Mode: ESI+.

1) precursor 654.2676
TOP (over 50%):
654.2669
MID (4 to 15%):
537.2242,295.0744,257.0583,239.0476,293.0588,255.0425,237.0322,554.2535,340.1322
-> Candidate ion formulas, none certain: C36H41NNaO9+ (score 0.29, explains 100%). RT 195 s.

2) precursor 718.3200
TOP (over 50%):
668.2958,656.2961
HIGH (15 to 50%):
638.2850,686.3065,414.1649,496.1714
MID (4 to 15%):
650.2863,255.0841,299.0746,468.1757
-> Candidate ion formulas, none certain: C35H48N3O13+ (score 0.12, explains 97%). RT 195 s.

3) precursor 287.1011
TOP (over 50%):
123.0529 [C4H8N2NaO+ loss of C9H8O3],287.1018 [C13H16N2NaO4+ precursor],70.0650 [C4H8N+]
HIGH (15 to 50%):
151.0480 [C5H8N2NaO2+ loss of C8H8O2],152.0320 [C5H7NNaO3+ loss of C8H9NO],270.0755,169.0587 [C5H10N2NaO3+ loss of C8H6O],86.0963 [C5H12N+],113.0961 [C7H13O+ loss of C6H3N2NaO3]
MID (4 to 15%):
116.0708 [C5H10NO2+ loss of C8H6NNaO2]
-> [M+Na]+ of C13H16N2O4, probably Phenylacetylglutamine, NC(=O)CCC(NC(=O)Cc1ccccc1)C(=O)O. Class: Carboxylic acids and derivatives. RT 196 s.
Candidates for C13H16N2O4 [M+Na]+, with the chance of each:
  Phenylacetylglutamine, NC(=O)CCC(NC(=O)Cc1ccccc1)C(=O)O, p=78%
  not listed, p=22%

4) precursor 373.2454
TOP (over 50%):
86.0964 [C5H12N+],84.0807 [C5H10N+]
HIGH (15 to 50%):
70.0651 [C4H8N+],157.1338 [C8H17N2O+],168.1024 [C9H14NO2+],201.1241 [C9H17N2O3+ loss of C8H16N2O2],100.0393 [C4H6NO2+],72.0807 [C4H10N+],102.0914 [C5H12NO+]
MID (4 to 15%):
185.1290 [C9H17N2O2+ loss of C8H16N2O3]
-> Tentative composition C17H33N4O5+. RT 196 s.

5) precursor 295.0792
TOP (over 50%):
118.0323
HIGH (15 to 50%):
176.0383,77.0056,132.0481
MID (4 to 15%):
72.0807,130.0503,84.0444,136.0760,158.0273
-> Candidate ion formulas, none certain: C10H19N2O4S2+ (score 0.13, explains 92%). Low-mass fragments fit 136.0760 C8H10NO+, 130.0503 C5H8NO3+, 84.0444 C4H6NO+, 72.0807 C4H10N+. RT 196 s.

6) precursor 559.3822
TOP (over 50%):
201.1241 [C9H17N2O3+],136.0759 [C8H10NO+],168.1023 [C9H14NO2+],185.1288 [C9H17N2O2+]
HIGH (15 to 50%):
385.2467 [C20H35NO6+•],84.0807 [C5H10N+],86.0963 [C5H12N+],241.1559,375.2621,559.3822 [C26H51N6O7+ precursor]
-> Tentative composition C26H51N6O7+. RT 197 s.
Candidates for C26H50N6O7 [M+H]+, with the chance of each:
  CC(=O)N(C)CCCCCNC(=O)CCC(=O)N(O)CCCCCNC(=O)CCC(=O)N(O)CCCCCN, p=38%
  not listed, p=62%

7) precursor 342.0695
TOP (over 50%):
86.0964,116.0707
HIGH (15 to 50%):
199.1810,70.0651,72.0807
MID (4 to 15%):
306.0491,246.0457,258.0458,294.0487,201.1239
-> Precursor loses 2 H2O to 306.0491. Low-mass fragments fit 116.0707 C5H10NO2+, 86.0964 C5H12N+, 72.0807 C4H10N+, 70.0651 C4H8N+. Possible markers: 86.0964 (leucine or isoleucine immonium), 70.0651 (proline immonium). RT 197 s.

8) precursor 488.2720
TOP (over 50%):
86.0969 [C5H12N+]
HIGH (15 to 50%):
286.1433,201.1254 [C12H15N3+•],229.1206 [C13H15N3O+•],132.1028 [C6H14NO2+],72.0812 [C4H10N+],173.1297
MID (4 to 15%):
311.1746 [C19H23N2O2+ loss of C2H15N3O6],70.0654 [C4H8N+],357.1800
-> Likely formula C21H37N5O8 ([M+H]+, ion C21H38N5O8+). A better scan would help confirm this. RT 198 s.

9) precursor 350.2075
TOP (over 50%):
120.0816 [C8H10N+],86.0969 [C5H12N+]
HIGH (15 to 50%):
233.1671
MID (4 to 15%):
116.0712 [C5H10NO2+],70.0654 [C4H8N+],69.0702 [C5H9+],207.1142
-> [M+H]+ of C18H27N3O4; a weak lead is Phe-Ile-Ala, CCC(C)C(NC(=O)C(N)Cc1ccccc1)C(=O)NC(C)C(=O)O or something close to it. Class: Polypeptides. RT 199 s.
Candidates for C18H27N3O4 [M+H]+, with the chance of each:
  Phe-Ile-Ala, CCC(C)C(NC(=O)C(N)Cc1ccccc1)C(=O)NC(C)C(=O)O, p=6%
  Leu-Phe-Ala, CC(C)CC(N)C(=O)NC(Cc1ccccc1)C(=O)NC(C)C(=O)O, p=6%
  Ile-Phe-Ala, CCC(C)C(N)C(=O)NC(Cc1ccccc1)C(=O)NC(C)C(=O)O, p=4%
  Phe-Ala-Ile, CCC(C)C(NC(=O)C(C)NC(=O)C(N)Cc1ccccc1)C(=O)O, p=3%
  not listed, p=81%

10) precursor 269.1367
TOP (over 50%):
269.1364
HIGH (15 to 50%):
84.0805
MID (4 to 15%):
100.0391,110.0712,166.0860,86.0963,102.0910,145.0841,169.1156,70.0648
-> Candidate ion formulas, none certain: C10H17N6O3+ (score 0.09, explains 85%). Low-mass fragments fit 110.0712 C5H8N3+, 86.0963 C5H12N+, 84.0805 C5H10N+, 70.0648 C4H8N+. Possible markers: 110.0712 (histidine immonium), 86.0963 (leucine or isoleucine immonium), 84.0805 (lysine or pipecolate immonium). RT 199 s.

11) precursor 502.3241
TOP (over 50%):
201.1234 [C9H17N2O3+],184.0969 [C9H14NO3+],166.0863 [C9H12NO2+]
HIGH (15 to 50%):
84.0807 [C5H10N+],401.2397 [C18H33N4O6+ loss of C5H11NO],102.0913 [C5H12NO+]
MID (4 to 15%):
100.0393 [C4H6NO2+],183.1130 [C9H15N2O2+],165.1023 [C9H13N2O+],283.1293 [C13H19N2O5+]
-> [M+H]+ of C23H43N5O7; best candidate, uncertain: NCCCCCN(O)C(=O)CCC(=O)NCCCCCN(O)C(=O)CCC(=O)NCCCCC=O. Class: Fatty Acyls. RT 200 s.
Candidates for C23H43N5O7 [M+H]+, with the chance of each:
  NCCCCCN(O)C(=O)CCC(=O)NCCCCCN(O)C(=O)CCC(=O)NCCCCC=O, p=69%
  not listed, p=31%

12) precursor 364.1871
TOP (over 50%):
70.0651 [C4H8N+]
HIGH (15 to 50%):
263.1393 [C14H19N2O3+ loss of C4H7NO2],171.1130 [C8H15N2O2+ loss of C10H11NO3]
MID (4 to 15%):
120.0808 [C8H10N+],74.0600 [C3H8NO+],199.1078 [C9H15N2O3+ loss of C9H11NO2],153.1023 [C8H13N2O+],166.0865 [C9H12NO2+ loss of C9H14N2O3]
-> Likely Thr-Pro-Phe, CC(O)C(N)C(=O)N1CCCC1C(=O)NC(Cc1ccccc1)C(=O)O or a close isomer (C18H25N3O5, [M+H]+). Class: Polypeptides. RT 200 s.
Candidates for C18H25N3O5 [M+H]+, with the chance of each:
  Thr-Pro-Phe, CC(O)C(N)C(=O)N1CCCC1C(=O)NC(Cc1ccccc1)C(=O)O, p=73%
  not listed, p=27%

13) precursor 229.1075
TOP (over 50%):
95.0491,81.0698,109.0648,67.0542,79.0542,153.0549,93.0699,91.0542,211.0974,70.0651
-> Precursor loses H2O to 211.0974, C6H10O5 to 67.0542. Low-mass fragments fit 153.0549 C8H9O3+, 109.0648 C7H9O+, 95.0491 C6H7O+, 93.0699 C7H9+, 91.0542 C7H7+, 81.0698 C6H9+, 79.0542 C6H7+, 70.0651 C4H8N+, 67.0542 C5H7+. Possible markers: 91.0542 (benzyl or tropylium), 70.0651 (proline immonium). RT 201 s.

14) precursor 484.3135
TOP (over 50%):
166.0864 [C9H12NO2+],201.1236 [C9H17N2O3+]
HIGH (15 to 50%):
84.0808 [C5H10N+],401.2399 [C18H33N4O6+ loss of C5H9N]
MID (4 to 15%):
102.0913 [C5H12NO+],183.1130 [C9H15N2O2+],165.1025 [C9H13N2O+],100.0393 [C4H6NO2+],154.0863 [C8H12NO2+],283.1293 [C13H19N2O5+]
-> Likely formula C23H41N5O6 ([M+H]+, ion C23H42N5O6+). RT 201 s.

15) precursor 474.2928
TOP (over 50%):
86.0964 [C5H12N+],157.1338 [C8H17N2O+],143.1181 [C7H15N2O+],242.1509 [C11H20N3O3+]
HIGH (15 to 50%):
129.1024 [C6H13N2O+],185.1292 [C9H17N2O2+],327.2405,173.0924 [C7H13N2O3+],187.0717 [C7H11N2O4+],159.0767 [C6H11N2O3+]
-> Tentative composition C21H40N5O7+. RT 204 s.

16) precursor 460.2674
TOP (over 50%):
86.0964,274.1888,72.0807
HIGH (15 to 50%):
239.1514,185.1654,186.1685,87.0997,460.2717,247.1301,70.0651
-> Low-mass fragments fit 86.0964 C5H12N+, 72.0807 C4H10N+, 70.0651 C4H8N+. Possible markers: 86.0964 (leucine or isoleucine immonium), 70.0651 (proline immonium). RT 204 s.

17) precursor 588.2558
TOP (over 50%):
361.1560 [C22H21N2O3+]
HIGH (15 to 50%):
264.1239 [C14H18NO4+],389.1516,409.1784,116.0706 [C5H10NO2+],504.2159,391.1686 [C28H23O2+ loss of CH15N3O8],419.1632
MID (4 to 15%):
427.1894,136.0759 [C8H10NO+]
-> Likely formula C29H37N3O10 ([M+H]+, ion C29H38N3O10+). Class: Carboxylic acids and derivatives. RT 204 s.
Candidates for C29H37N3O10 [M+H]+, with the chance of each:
  O=C(NC(Cc1ccc(O)cc1)C(=O)N1CCCC1C(=O)O)C(Cc1ccccc1)NCC(=O)C(O)C(O)C(O)CO (in silico), p=11%
  not listed, p=89%

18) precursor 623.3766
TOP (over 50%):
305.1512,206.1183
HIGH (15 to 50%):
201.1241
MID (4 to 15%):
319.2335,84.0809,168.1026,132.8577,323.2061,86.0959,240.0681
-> Low-mass fragments fit 168.1026 C9H14NO2+, 86.0959 C5H12N+, 84.0809 C5H10N+. RT 205 s.

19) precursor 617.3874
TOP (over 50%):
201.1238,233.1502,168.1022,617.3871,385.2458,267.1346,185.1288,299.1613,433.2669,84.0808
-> Low-mass fragments fit 84.0808 C5H10N+. Possible markers: 84.0808 (lysine or pipecolate immonium). RT 205 s.

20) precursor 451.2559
TOP (over 50%):
72.0806 [C4H10N+],207.1130 [C11H15N2O2+],136.0757 [C8H10NO+],235.1081 [C12H15N2O3+]
HIGH (15 to 50%):
217.1550 [C10H21N2O3+],70.0650 [C4H8N+]
MID (4 to 15%):
143.1178 [C7H15N2O+],263.1391 [C14H19N2O3+ loss of C8H16N2O3],334.1764 [C17H24N3O4+ loss of C5H11NO2],171.1128 [C8H15N2O2+]
-> [M+H]+ of C22H34N4O6; a weak lead is Aspergillide F, CC(NC(=O)C(N)Cc1ccc(O)cc1)C(=O)NC(C(=O)NC(C(=O)O)C(C)C)C(C)C or something close to it. RT 206 s.
Candidates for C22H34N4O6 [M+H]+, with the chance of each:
  Aspergillide F, CC(NC(=O)C(N)Cc1ccc(O)cc1)C(=O)NC(C(=O)NC(C(=O)O)C(C)C)C(C)C, p=63%
  CC(N)C(=O)NC(Cc1ccc(O)cc1)C(=O)NC(C(=O)NC(C(=O)O)C(C)C)C(C)C (in silico), p=3%
  not listed, p=34%

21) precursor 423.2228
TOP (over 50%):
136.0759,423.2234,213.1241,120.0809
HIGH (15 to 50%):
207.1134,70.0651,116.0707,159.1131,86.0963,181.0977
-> Low-mass fragments fit 159.1131 C7H15N2O2+, 136.0759 C8H10NO+, 120.0809 C8H10N+, 116.0707 C5H10NO2+, 86.0963 C5H12N+, 70.0651 C4H8N+. Possible markers: 136.0759 (tyrosine immonium), 120.0809 (phenylalanine immonium), 86.0963 (leucine or isoleucine immonium). RT 206 s.

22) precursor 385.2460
TOP (over 50%):
72.0806 [C4H10N+],168.1021 [C9H14NO2+],86.0962 [C5H12N+],116.0704 [C5H10NO2+]
HIGH (15 to 50%):
84.0806 [C5H10N+],100.0391 [C4H6NO2+],70.0649 [C4H8N+],185.1287 [C9H17N2O2+],267.1346 [C13H19N2O4+ loss of C5H14N2O],102.0912 [C5H12NO+]
-> Likely formula C18H32N4O5 ([M+H]+, ion C18H33N4O5+). RT 207 s.

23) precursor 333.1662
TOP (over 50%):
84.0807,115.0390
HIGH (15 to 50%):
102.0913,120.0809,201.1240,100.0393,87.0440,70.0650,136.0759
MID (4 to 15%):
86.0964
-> Candidate ion formulas, none certain: C14H25N2O7+ (score 0.76, explains 100%). Top candidate: [M+H]+ of C14H24N2O7. Assuming C14H25N2O7+: fragments: 201.1240 C9H17N2O3+, 136.0759 C8H10NO+, 120.0809 C8H10N+, 115.0390 C5H7O3+, 102.0913 C5H12NO+, 100.0393 C4H6NO2+, 87.0440 C4H7O2+, 86.0964 C5H12N+, 84.0807 C5H10N+, 70.0650 C4H8N+. Precursor loses C5H8O4 to 201.1240. RT 207 s.

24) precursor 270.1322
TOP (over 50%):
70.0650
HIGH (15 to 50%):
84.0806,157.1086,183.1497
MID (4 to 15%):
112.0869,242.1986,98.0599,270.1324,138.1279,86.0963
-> Low-mass fragments fit 157.1086 C6H13N4O+, 138.1279 C9H16N+, 112.0869 C5H10N3+, 98.0599 C5H8NO+, 86.0963 C5H12N+, 84.0806 C5H10N+, 70.0650 C4H8N+. Possible markers: 84.0806 (lysine or pipecolate immonium), 70.0650 (proline immonium). RT 208 s.

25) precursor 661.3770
TOP (over 50%):
531.3491,213.1235 [C10H17N2O3+],244.1181 [C11H18NO5+],201.1234 [C9H17N2O3+]
HIGH (15 to 50%):
319.2341 [C14H31N4O4+],84.0806 [C5H10N+],331.2340 [C15H31N4O4+],343.1497,114.0912 [C6H12NO+]
MID (4 to 15%):
168.1019 [C9H14NO2+]
-> Likely formula C29H52N6O11 ([M+H]+, ion C29H53N6O11+). RT 209 s.

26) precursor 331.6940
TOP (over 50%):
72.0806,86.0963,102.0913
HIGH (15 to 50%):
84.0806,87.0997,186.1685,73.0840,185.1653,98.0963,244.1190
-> Low-mass fragments fit 102.0913 C5H12NO+, 98.0963 C6H12N+, 86.0963 C5H12N+, 84.0806 C5H10N+, 72.0806 C4H10N+. Possible markers: 86.0963 (leucine or isoleucine immonium), 84.0806 (lysine or pipecolate immonium). RT 209 s.

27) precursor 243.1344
TOP (over 50%):
84.0807 [C5H10N+ loss of C6H9NO4],102.0913 [C5H12NO+ loss of C6H7NO3]
HIGH (15 to 50%):
70.0651 [C4H8N+ loss of C7H11NO4],130.0862 [C6H12NO2+ loss of C5H7NO2],195.0918,81.0698 [C6H9+ loss of C5H10N2O4],69.0698 [C5H9+ loss of C6H10N2O4],144.1019 [C7H14NO2+ loss of C4H5NO2],86.0963 [C5H12N+ loss of C6H7NO4],153.0546 [C8H9O3+ loss of C3H10N2O]
-> Likely formula C11H18N2O4 ([M+H]+, ion C11H19N2O4+). RT 209 s.
Candidates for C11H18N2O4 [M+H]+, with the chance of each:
  UNII-73HDP58ZFK, CC(=O)N(O)CCCCCN1C(=O)CCC1=O, p=24%
  not listed, p=76%

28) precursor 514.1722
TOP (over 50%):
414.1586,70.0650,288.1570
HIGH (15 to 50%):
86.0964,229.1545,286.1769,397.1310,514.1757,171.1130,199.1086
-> Low-mass fragments fit 171.1130 C8H15N2O2+, 86.0964 C5H12N+, 70.0650 C4H8N+. Possible markers: 86.0964 (leucine or isoleucine immonium), 70.0650 (proline immonium). RT 211 s.

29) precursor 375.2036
TOP (over 50%):
243.0879 [C12H11N4O2+ loss of C7H16O2],86.0963 [C5H12N+]
HIGH (15 to 50%):
141.1022 [C7H13N2O+],97.0284 [C5H5O2+],245.0925 [C13H13N2O3+ loss of C6H14N2O],159.0917 [C10H11N2+],73.0284 [C3H5O2+],85.0283 [C4H5O2+],285.0987 [C16H15NO4+•],69.0334 [C4H5O+]
-> Tentative composition C19H27N4O4+. RT 211 s.

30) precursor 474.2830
TOP (over 50%):
70.0652 [C4H8N+],474.2823 [C23H36N7O4+ precursor],157.1086 [C6H13N4O+],361.1987 [C17H25N6O3+ loss of C6H11NO],298.1671 [C16H20N5O+ loss of C7H16N2O3]
HIGH (15 to 50%):
112.0870 [C5H10N3+],344.1721 [C17H22N5O3+ loss of C6H14N2O],140.0820 [C6H10N3O+],159.0919 [C10H11N2+],301.1565 [C20H19N3+•]
-> [M+H]+ of C23H35N7O4; a weak lead is CCC(C)C(NC(=O)C(Cc1c[nH]c2ccccc12)NC(=O)C(N)CCCN=C(N)N)C(=O)O or something close to it. Class: Polypeptides. RT 211 s.

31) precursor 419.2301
TOP (over 50%):
141.1024 [C7H13N2O+],86.0964 [C5H12N+],159.0919 [C10H11N2+]
HIGH (15 to 50%):
272.1766 [C16H22N3O+ loss of C5H9NO4],187.0871 [C11H11N2O+]
MID (4 to 15%):
132.0809 [C9H10N+],289.1200 [C18H15N3O+•],113.1073 [C6H13N2+],300.1721 [C19H24O3+•],130.0653 [C9H8N+]
-> [M+H]+ of C21H30N4O5; a weak lead is CC(C)CC(N)C(=O)NC(Cc1c[nH]c2ccccc12)C(=O)NC(C(=O)O)C(C)O or something close to it. Class: Polypeptides. RT 211 s.
Candidates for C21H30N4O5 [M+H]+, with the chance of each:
  CCC(C)C(N)C(=O)NC(Cc1c[nH]c2ccccc12)C(=O)NC(C(=O)O)C(C)O, p=6%
  CC(C)CC(N)C(=O)NC(Cc1c[nH]c2ccccc12)C(=O)NC(C(=O)O)C(C)O, p=5%
  not listed, p=89%

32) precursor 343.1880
TOP (over 50%):
70.0648 [C4H8N+]
HIGH (15 to 50%):
213.0668 [C12H9N2O2+ loss of C5H14N4],157.1082 [C6H13N4O+ loss of C11H10N2O],86.0961 [C5H12N+],112.0866 [C5H10N3+],84.0805 [C5H10N+]
MID (4 to 15%):
113.0706 [C5H9N2O+],315.1934 [C16H23N6O+ loss of CO],159.0915 [C10H11N2+ loss of C7H12N4O2],140.0817 [C6H10N3O+]
-> Tentative composition C17H23N6O2+. RT 211 s.

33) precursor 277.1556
TOP (over 50%):
118.0321,158.0636,136.0758 [C8H10NO+ loss of C7H11NO2],83.0490 [C5H7O+ loss of C10H14N2O2],97.0759 [C5H9N2+ loss of C10H12O3]
HIGH (15 to 50%):
107.0491 [C7H7O+ loss of C8H14N2O2],86.0963 [C5H12N+ loss of C10H9NO3]
MID (4 to 15%):
91.0541 [C7H7+ loss of C8H14N2O3],171.1131 [C8H15N2O2+ loss of C7H6O],77.0055
-> Tentative composition C15H21N2O3+. RT 211 s.

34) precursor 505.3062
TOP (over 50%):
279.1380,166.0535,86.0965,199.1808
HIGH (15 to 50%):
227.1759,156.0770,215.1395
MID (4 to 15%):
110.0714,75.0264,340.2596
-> Candidate ion formulas, none certain: C23H45N4O6S+ (score 0.25, explains 100%). Low-mass fragments fit 156.0770 C6H10N3O2+, 110.0714 C5H8N3+, 86.0965 C5H12N+. Possible markers: 86.0965 (leucine or isoleucine immonium). RT 211 s.

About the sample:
Organism or sample type: Streptomyces coelicolor
Acquired on: Orbitrap ID-X
Sample metadata: method: Orbitrap ID-X LC-MS/MS; extract: butanol
Dataset: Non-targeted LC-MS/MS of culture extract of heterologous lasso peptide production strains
Keywords: Lasso Peptides, Heterologous Production, Natural Products
MassIVE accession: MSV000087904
